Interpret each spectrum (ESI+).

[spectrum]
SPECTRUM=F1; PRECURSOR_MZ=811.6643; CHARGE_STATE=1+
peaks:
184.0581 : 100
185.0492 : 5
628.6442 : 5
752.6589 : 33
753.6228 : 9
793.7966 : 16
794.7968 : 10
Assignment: Tentative composition C47H92N2O6P+. A better scan would help confirm this. Much of the strong signal is not assigned to this ion. Eluted at 22.2 min.

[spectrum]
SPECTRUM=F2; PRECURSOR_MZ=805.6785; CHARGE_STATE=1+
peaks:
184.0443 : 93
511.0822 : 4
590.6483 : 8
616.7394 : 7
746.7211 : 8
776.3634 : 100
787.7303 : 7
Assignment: Tentative composition C45H94N2O7P+. A better scan would help confirm this. Eluted at 22.7 min.

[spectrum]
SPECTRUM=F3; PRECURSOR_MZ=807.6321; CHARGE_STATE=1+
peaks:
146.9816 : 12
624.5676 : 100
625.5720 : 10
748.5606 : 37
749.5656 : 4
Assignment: Tentatively the lipid SM 40:2;O2 (C45H89N2O6P, [M+Na]+). Confidence 0.51. Eluted at 22.3 min.
Peaks:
  m/z 748.5606 C42H80NNaO6P+ (C3H9N lost)
  m/z 146.9816 C2H5NaO4P+

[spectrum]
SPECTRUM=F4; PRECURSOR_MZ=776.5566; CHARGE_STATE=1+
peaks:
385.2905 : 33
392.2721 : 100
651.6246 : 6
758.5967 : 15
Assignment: Tentative composition C45H79NO7P+. Class: Glycerophospholipids. A better scan would help confirm this. Confidence 0.84. Eluted at 21.5 min.

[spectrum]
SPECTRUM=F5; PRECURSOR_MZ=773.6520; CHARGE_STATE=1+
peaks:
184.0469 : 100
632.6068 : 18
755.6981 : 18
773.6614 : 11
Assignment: Tentative composition C44H90N2O6P+. A better scan would help confirm this. Eluted at 22.6 min.

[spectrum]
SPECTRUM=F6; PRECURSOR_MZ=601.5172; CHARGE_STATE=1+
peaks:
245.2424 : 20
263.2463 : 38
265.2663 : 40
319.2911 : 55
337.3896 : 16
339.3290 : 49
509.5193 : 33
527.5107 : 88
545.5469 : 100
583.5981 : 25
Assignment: Tentative composition C39H69O4+. Much of the strong signal is not assigned to this ion. Eluted at 22.5 min.

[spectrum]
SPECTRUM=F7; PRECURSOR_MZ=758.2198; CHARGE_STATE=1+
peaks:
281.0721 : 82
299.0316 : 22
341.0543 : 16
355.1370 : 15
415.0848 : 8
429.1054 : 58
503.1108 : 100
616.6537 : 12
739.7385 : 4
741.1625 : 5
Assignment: Likely siloxane background ion. A better scan would help confirm this. Confidence 0.93. Eluted at 22.8 min.

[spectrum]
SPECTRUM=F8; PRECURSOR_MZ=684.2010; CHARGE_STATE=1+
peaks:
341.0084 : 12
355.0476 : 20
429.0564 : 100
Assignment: Likely siloxane background ion. A better scan would help confirm this. Confidence 0.93. Eluted at 21.8 min.

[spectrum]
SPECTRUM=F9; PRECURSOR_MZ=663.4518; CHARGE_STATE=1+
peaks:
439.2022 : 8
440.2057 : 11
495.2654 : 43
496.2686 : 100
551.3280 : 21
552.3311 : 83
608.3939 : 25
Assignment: Likely Tris(2,4-di-tert-butylphenyl)phosphate, CC(C)(C)c1ccc(OP(=O)(Oc2ccc(C(C)(C)C)cc2C(C)(C)C)Oc2ccc(C(C)(C)C)cc2C(C)(C)C)c(C(C)(C)C)c1 (C42H63O4P, [M+H]+). Eluted at 21.2 min.

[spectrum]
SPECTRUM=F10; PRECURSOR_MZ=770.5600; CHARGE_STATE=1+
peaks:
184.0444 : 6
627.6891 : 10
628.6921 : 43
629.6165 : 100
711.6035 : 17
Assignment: Tentative composition C43H79NO8P+. What was isolated is the M+2 isotope of that ion. Eluted at 21.2 min.

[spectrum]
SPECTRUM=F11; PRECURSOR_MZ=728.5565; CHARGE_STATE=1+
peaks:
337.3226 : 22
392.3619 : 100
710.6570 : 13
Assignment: Ion formula C41H79NO7P+; adduct and structure open. A better scan would help confirm this. Eluted at 22.1 min.

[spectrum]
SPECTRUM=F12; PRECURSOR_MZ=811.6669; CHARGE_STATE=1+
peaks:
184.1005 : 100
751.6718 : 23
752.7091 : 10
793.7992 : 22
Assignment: Ion C47H92N2O6P+, likely [M+H]+ of C47H91N2O6P; structure open. Class: Sphingolipids. A better scan would help confirm this. Confidence 0.81. Eluted at 22.5 min.

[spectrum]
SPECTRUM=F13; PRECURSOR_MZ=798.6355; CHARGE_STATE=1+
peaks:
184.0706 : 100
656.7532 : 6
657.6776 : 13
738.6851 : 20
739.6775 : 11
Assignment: Tentative composition C46H89NO7P+. Eluted at 22.5 min.

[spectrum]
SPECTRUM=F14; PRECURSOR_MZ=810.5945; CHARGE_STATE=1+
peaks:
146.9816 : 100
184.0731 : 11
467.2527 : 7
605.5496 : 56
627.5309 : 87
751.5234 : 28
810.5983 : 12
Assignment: Ion formula C44H86NNaO8P+; adduct and structure open. A better scan would help confirm this. Confidence 0.92. Eluted at 22.1 min.
Peaks:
  m/z 810.5983 C44H86NNaO8P+ precursor
  m/z 751.5234 C41H77NaO8P+ (C3H9N lost)
  m/z 467.2527 C23H41NaO6P+
  m/z 146.9816 C2H5NaO4P+

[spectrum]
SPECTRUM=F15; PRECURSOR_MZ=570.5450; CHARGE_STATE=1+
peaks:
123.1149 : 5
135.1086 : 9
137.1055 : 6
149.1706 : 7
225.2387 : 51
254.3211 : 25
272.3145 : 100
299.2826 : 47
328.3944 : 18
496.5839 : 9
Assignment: Tentative composition C35H72NO4+. A better scan would help confirm this. Eluted at 22.7 min.

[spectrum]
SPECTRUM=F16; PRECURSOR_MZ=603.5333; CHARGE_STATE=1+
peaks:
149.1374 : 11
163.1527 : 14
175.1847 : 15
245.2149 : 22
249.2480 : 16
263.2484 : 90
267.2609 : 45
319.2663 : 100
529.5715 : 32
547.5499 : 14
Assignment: Tentative composition C39H71O4+. Eluted at 21.3 min.

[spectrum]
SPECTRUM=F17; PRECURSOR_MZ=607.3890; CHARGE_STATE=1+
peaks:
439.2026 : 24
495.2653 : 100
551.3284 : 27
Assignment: Ion C38H56O4P+, likely [M+H]+ of C38H55O4P; structure open. Class: Organic phosphoric acids and derivatives. Confidence 0.88. Eluted at 21.2 min.
Peaks:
  m/z 551.3284 C34H48O4P+ (C4H8 lost)
  m/z 495.2653 C30H40O4P+ (C8H16 lost)
  m/z 439.2026 C26H32O4P+ (C12H24 lost)
Structure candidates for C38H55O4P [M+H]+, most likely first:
  CC(C)(C)c1ccc(OP(=O)(Oc2ccc(C(C)(C)C)cc2C(C)(C)C)Oc2ccc(C(C)(C)C)cc2C(C)(C)C)cc1 (in silico) 16%
  (2-tert-butylphenyl) bis(2,4-ditert-butylphenyl) phosphate, CC(C)(C)c1ccc(OP(=O)(Oc2ccccc2C(C)(C)C)Oc2ccc(C(C)(C)C)cc2C(C)(C)C)c(C(C)(C)C)c1 4%
  not listed 80%

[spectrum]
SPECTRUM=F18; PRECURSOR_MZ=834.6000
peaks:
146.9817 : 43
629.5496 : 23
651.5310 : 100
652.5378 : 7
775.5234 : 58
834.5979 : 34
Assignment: Tentative composition C46H86NNaO8P+. Class: Glycerophospholipids. Confidence 0.59. Eluted at 21.4 min.
Peaks:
  m/z 834.5979 C46H86NNaO8P+ precursor
  m/z 775.5234 C43H77NaO8P+ (C3H9N lost)
  m/z 652.5378 C37H76NNaO4P+ (C9H10O4 lost)
  m/z 146.9817 C2H5NaO4P+

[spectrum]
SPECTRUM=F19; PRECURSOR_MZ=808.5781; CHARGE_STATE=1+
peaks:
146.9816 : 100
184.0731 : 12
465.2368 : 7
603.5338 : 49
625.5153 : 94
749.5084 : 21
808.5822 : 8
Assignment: Ion C44H84NNaO8P+, likely [M+Na]+ of C44H84NO8P; structure open. Class: Glycerophospholipids. Confidence 0.70. Eluted at 21.1 min.
Peaks:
  m/z 808.5822 C44H84NNaO8P+ precursor
  m/z 749.5084 C41H75NaO8P+ (C3H9N lost)
  m/z 465.2368 C23H39NaO6P+
  m/z 146.9816 C2H5NaO4P+

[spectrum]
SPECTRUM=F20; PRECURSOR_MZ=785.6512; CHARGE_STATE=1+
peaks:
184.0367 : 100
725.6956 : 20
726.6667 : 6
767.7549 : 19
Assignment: Ion C45H90N2O6P+, likely [M+H]+ of C45H89N2O6P; structure open. Confidence 0.84. Eluted at 22.5 min.
Peaks:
  m/z 184.0367 C4H11NO5P+

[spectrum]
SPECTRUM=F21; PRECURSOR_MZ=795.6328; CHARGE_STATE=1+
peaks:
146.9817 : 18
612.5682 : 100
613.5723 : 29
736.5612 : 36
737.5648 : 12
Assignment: Ion C44H89N2NaO6P+, likely [M+Na]+ of C44H89N2O6P; structure open. Class: Sphingolipids. Confidence 0.78. Eluted at 22.7 min.
Peaks:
  m/z 736.5612 C41H80NNaO6P+ (C3H9N lost)
  m/z 146.9817 C2H5NaO4P+

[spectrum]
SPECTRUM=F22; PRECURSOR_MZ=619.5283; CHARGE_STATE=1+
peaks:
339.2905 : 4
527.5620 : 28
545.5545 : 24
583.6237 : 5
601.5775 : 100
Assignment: Likely inorganic or metal-containing ion. Confidence 0.80. Eluted at 22.6 min.

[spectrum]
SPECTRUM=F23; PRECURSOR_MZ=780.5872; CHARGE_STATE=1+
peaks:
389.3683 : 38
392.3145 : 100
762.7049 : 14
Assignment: Tentative composition C45H83NO7P+. Class: Glycerophospholipids. A better scan would help confirm this. Confidence 0.87. Eluted at 22.8 min.
Peaks:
  m/z 392.3145 C24H42NO3+

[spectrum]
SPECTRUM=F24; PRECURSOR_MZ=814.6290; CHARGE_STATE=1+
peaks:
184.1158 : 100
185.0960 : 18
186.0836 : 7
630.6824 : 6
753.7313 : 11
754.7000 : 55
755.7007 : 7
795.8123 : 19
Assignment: Tentative composition C46H89NO8P+. Much of the strong signal is not assigned to this ion. Eluted at 22.1 min.

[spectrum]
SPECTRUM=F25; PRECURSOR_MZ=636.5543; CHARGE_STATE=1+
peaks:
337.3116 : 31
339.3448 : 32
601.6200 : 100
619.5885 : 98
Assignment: Tentative composition C39H74NO5+. A better scan would help confirm this. Much of the strong signal is not assigned to this ion. Eluted at 22.5 min.

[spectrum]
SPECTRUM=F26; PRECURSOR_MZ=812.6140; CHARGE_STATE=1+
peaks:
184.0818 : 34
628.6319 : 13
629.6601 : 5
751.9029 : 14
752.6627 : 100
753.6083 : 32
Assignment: Tentative composition C46H87NO8P+. A better scan would help confirm this. Much of the strong signal is not assigned to this ion. Eluted at 22.0 min.

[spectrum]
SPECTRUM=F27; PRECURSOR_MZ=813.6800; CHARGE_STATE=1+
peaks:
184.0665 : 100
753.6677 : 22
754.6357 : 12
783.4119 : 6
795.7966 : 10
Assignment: Tentative composition C47H94N2O6P+. A better scan would help confirm this. Eluted at 22.7 min.

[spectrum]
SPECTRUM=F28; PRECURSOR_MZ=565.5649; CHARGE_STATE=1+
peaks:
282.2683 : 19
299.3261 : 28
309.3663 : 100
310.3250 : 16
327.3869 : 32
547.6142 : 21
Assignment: Tentative composition C36H73N2O2+. A better scan would help confirm this. Much of the strong signal is not assigned to this ion. Eluted at 22.9 min.

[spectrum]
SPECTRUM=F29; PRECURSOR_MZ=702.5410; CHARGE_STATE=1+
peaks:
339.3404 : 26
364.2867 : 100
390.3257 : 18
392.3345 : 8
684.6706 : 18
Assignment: Tentatively the lipid PE 34:0 (C39H78NO8P, [M+H-H2O]+). Confidence 0.60. Eluted at 21.8 min.

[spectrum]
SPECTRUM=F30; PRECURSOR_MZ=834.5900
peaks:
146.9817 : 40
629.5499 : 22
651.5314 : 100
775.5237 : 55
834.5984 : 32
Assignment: Tentative composition C46H86NNaO8P+. Class: Glycerophospholipids. Confidence 0.59. Eluted at 21.5 min.
Peaks:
  m/z 834.5984 C46H86NNaO8P+ precursor
  m/z 775.5237 C43H77NaO8P+ (C3H9N lost)
  m/z 629.5499 C41H73O4+
  m/z 146.9817 C2H5NaO4P+

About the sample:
Organism: Homo sapiens
Acquired on: LTQ Velos ETD
Sample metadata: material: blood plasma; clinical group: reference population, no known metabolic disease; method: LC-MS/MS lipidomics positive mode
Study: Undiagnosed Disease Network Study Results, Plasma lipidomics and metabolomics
